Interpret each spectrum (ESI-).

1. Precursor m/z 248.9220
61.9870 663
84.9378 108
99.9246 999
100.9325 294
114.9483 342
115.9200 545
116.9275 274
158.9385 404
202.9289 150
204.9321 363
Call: Reads as inorganic or metal-containing ion. RT 14.4 min. Energy setting: 30.

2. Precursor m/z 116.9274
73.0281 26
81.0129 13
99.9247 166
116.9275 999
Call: Reads as inorganic or metal-containing ion. A better scan would help confirm this. RT 14.3 min. Energy setting: 30.

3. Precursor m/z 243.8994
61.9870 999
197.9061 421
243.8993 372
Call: Reads as inorganic or metal-containing ion. A better scan would help confirm this. RT 14.3 min. Energy setting: 30.

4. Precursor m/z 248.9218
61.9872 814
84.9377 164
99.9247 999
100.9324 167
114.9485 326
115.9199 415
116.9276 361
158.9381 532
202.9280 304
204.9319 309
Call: Reads as inorganic or metal-containing ion. RT 14.3 min. Energy setting: 30.

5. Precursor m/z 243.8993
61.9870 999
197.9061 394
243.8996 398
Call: Reads as inorganic or metal-containing ion. RT 14.4 min. Energy setting: 30.

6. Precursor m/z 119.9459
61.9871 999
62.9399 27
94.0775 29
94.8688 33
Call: Reads as inorganic or metal-containing ion. RT 14.4 min. Energy setting: 30.

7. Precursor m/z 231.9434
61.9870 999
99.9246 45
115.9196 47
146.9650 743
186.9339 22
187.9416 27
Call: Reads as inorganic or metal-containing ion. RT 14.4 min. Energy setting: 30.

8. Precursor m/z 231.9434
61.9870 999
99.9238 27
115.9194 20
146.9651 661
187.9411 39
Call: Reads as inorganic or metal-containing ion. RT 14.3 min. Energy setting: 30.

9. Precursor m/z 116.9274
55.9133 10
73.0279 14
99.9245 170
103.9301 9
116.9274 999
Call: Reads as inorganic or metal-containing ion. RT 14.4 min. Energy setting: 30.

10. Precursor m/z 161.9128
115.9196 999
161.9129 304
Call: Reads as inorganic or metal-containing ion. A better scan would help confirm this. RT 14.4 min. Energy setting: 30.

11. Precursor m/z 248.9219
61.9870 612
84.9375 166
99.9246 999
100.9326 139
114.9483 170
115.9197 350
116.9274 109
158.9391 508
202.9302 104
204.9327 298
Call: Reads as inorganic or metal-containing ion. RT 14.3 min. Energy setting: 30.

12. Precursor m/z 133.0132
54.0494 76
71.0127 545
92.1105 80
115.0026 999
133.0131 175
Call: Mass differences fit H2O to 115.0026. Ion formula C4H5O5-; adduct and structure open. A better scan would help confirm this. RT 14.4 min. Energy setting: 30.

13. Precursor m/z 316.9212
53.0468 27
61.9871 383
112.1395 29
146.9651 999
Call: Reads as salt cluster ion (N4O12Na3-). RT 14.3 min. Energy setting: 30.

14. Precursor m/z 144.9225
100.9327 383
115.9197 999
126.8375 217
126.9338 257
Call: Reads as inorganic or metal-containing ion. RT 14.4 min. Energy setting: 30.

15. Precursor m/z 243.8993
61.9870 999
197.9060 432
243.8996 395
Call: Reads as inorganic or metal-containing ion. RT 14.3 min. Energy setting: 30.

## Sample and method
Species: Arabidopsis thaliana
Instrument: Thermo Q Exactive HF hybrid Orbitrap
Preparation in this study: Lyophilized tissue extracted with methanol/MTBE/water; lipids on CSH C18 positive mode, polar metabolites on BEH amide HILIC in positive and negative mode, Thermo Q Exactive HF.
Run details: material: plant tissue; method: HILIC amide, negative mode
Dataset: Arabidopsis Nit1 knockout metabolomics
Repository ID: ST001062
